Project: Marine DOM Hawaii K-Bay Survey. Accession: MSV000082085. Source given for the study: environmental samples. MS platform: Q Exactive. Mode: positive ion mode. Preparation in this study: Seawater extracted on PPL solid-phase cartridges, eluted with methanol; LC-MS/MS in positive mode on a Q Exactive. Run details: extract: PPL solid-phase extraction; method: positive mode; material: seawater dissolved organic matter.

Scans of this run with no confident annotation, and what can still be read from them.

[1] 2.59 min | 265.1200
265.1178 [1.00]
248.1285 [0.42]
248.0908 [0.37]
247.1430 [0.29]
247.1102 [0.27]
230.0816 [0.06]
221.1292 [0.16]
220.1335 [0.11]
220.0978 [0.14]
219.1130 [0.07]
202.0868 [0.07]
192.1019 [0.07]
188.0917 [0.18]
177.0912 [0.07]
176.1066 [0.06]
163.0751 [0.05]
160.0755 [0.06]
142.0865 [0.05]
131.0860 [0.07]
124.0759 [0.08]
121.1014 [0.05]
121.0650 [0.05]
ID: Likely calcium adduct ion: CaC10H22N2O2Na+.

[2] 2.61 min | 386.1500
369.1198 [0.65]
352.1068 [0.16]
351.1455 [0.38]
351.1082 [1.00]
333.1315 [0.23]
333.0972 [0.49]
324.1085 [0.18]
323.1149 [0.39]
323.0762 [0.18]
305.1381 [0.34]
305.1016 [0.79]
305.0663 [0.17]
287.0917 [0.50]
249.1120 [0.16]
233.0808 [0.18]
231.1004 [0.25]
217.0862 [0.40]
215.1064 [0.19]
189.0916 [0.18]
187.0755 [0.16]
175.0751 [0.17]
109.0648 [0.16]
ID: No formula scored well. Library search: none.

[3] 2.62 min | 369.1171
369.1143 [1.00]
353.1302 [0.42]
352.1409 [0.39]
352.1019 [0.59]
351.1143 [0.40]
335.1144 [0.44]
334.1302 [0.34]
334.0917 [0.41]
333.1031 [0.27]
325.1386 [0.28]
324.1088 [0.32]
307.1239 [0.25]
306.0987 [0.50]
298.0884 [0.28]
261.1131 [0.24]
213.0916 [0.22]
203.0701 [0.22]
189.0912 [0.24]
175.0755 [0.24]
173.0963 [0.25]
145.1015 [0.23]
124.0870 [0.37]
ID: Likely calcium adduct ion: CaC15H25N2O4S+.

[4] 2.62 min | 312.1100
312.1055 [1.00] precursor
296.1114 [0.14]
295.1266 [0.31]
294.0976 [0.16] C14H16NO6+ (loss of H2O)
288.9281 [0.17]
276.0867 [0.07] C14H14NO5+ (loss of 2 H2O)
267.1331 [0.16]
266.1029 [0.11] C13H16NO5+ (loss of CH2O2)
250.1079 [0.06] C13H16NO4+ (loss of CH2O3)
232.0976 [0.06] C13H14NO3+ (loss of CH4O4)
231.1019 [0.15]
231.0658 [0.07] C13H11O4+ (loss of CH7NO3)
222.1126 [0.07] C12H16NO3+ (loss of C2H2O4)
217.0857 [0.11] C13H13O3+ (loss of CH5NO4)
208.0971 [0.12] C11H14NO3+
206.1183 [0.06] C12H16NO2+
204.1025 [0.11] C12H14NO2+
203.1061 [0.09] C13H15O2+
189.0916 [0.13] C12H13O2+
177.0907 [0.06] C11H13O2+
175.0755 [0.11] C11H11O2+
166.0862 [0.06] C9H12NO2+
ID: Best ion formula, uncertain: C14H18NO7+. The call may need more than this one scan.

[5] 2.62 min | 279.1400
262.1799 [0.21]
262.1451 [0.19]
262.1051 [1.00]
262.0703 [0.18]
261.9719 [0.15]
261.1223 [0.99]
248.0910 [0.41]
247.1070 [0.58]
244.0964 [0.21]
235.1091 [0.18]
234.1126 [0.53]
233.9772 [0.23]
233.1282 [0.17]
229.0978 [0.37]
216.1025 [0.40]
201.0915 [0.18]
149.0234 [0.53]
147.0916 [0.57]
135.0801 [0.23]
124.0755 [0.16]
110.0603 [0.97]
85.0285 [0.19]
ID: Fragments with one fitting formula: 85.0285 C4H5O2+. No formula scored well. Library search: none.

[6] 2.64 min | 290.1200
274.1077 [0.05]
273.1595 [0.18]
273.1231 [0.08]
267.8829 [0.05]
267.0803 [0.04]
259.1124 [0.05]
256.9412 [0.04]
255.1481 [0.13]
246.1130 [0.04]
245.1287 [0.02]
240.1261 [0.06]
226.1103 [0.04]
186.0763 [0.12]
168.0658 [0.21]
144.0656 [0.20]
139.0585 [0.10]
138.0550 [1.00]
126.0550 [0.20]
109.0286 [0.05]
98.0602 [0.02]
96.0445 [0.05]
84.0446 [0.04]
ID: Ranked ion formulas (unconfirmed): C10H21NNaO7+ (52% of fragment height). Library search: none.

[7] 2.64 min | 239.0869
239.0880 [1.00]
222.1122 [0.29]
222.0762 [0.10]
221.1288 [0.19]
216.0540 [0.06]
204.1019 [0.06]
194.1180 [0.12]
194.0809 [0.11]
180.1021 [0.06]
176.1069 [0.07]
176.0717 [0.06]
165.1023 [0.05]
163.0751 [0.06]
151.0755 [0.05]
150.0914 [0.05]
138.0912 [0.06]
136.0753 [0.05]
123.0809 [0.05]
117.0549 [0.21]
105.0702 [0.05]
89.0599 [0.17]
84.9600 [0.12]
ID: Fragments with one fitting formula: 105.0702 C8H9+. No formula scored well. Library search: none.

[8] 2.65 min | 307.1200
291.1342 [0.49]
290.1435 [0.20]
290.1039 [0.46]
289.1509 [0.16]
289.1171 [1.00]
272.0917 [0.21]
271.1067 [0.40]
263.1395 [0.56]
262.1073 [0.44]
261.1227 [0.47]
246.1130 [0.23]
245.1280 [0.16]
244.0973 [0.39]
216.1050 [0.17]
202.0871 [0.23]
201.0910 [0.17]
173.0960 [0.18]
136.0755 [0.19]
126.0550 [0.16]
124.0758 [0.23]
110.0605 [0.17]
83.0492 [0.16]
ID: No formula scored well. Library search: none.

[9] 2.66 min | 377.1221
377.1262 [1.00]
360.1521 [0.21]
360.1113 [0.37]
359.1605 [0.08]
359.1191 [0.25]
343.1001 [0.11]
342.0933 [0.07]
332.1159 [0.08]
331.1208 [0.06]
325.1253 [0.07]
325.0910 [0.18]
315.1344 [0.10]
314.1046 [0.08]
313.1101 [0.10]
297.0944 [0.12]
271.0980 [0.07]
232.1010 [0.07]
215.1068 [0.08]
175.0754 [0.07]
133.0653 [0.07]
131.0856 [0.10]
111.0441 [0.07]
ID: Best ion formula, uncertain: C19H21O8+. This ion alone may not settle the call.

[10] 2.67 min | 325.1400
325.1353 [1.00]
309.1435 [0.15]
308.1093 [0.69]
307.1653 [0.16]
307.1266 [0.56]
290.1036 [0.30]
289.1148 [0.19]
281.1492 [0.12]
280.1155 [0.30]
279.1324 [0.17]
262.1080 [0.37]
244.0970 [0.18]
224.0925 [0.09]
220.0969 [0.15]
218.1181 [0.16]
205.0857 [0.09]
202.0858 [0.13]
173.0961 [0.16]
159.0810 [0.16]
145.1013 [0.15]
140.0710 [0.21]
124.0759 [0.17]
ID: Losses from the precursor: H2O + NH3 to 290.1036, CO2 to 281.1492. Fragments with one fitting formula: 145.1013 C11H13+. No formula scored well. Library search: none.

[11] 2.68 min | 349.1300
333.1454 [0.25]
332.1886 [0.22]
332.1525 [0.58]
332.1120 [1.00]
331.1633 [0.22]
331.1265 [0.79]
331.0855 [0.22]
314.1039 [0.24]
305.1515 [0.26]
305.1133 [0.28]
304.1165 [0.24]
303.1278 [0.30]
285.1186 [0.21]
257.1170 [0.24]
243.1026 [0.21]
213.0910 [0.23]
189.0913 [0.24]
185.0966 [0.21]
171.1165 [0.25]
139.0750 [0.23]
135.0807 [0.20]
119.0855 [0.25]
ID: Fragments with one fitting formula: 171.1165 C13H15+, 119.0855 C9H11+. No formula scored well. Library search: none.

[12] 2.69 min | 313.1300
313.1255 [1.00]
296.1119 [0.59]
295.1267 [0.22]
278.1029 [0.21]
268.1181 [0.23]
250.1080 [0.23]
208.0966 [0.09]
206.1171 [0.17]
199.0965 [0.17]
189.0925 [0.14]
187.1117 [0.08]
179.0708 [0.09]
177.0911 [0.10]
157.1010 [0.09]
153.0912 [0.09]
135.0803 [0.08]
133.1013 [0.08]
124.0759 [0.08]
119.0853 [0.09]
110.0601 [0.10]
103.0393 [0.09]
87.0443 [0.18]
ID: Fragments with one fitting formula: 157.1010 C12H13+, 133.1013 C10H13+, 119.0853 C9H11+, 103.0393 C4H7O3+, 87.0443 C4H7O2+. No formula scored well. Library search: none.

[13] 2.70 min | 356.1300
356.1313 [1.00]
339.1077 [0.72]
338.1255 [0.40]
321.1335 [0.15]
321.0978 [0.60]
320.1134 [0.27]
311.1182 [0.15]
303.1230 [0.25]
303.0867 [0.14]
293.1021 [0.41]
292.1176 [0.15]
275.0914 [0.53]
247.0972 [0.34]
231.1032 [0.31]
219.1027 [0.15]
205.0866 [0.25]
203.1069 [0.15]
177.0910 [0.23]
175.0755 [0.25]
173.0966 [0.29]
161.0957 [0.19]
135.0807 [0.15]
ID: Reads as metal adduct ion.

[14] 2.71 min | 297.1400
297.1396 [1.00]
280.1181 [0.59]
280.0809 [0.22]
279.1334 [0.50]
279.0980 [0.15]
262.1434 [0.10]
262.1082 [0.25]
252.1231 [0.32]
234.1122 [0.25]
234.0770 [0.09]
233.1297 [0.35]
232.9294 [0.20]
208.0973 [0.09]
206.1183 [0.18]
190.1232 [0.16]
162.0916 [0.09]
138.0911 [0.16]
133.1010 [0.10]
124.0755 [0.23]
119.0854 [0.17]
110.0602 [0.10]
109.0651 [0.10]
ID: Fragments with one fitting formula: 133.1010 C10H13+, 119.0854 C9H11+. No formula scored well. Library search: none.

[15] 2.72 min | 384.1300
367.1508 [0.85]
367.1001 [0.96]
366.1223 [0.73] C18H16N5O4+ (loss of H2O)
349.1289 [0.84]
349.0904 [0.96]
339.1550 [0.47]
331.1188 [1.00] C16H17N3O5+•
331.0823 [0.39] C18H11N4O3+ (loss of 2 H2O + NH3)
321.1357 [0.54]
321.0982 [0.84] C17H13N4O3+ (loss of CH5NO2)
303.1224 [0.99]
303.0865 [0.53] C17H11N4O2+ (loss of CH7NO3)
285.1117 [0.65]
275.1276 [0.48] C17H15N4+
275.0902 [0.48]
257.0818 [0.55]
231.1018 [0.65] C14H15O3+
229.0860 [0.75] C14H13O3+
215.1065 [0.50] C14H15O2+
213.0917 [0.46] C14H13O2+
175.0759 [0.48] C11H11O2+
159.0803 [0.60] C11H11O+
ID: Best ion formula, uncertain: C18H18N5O5+.
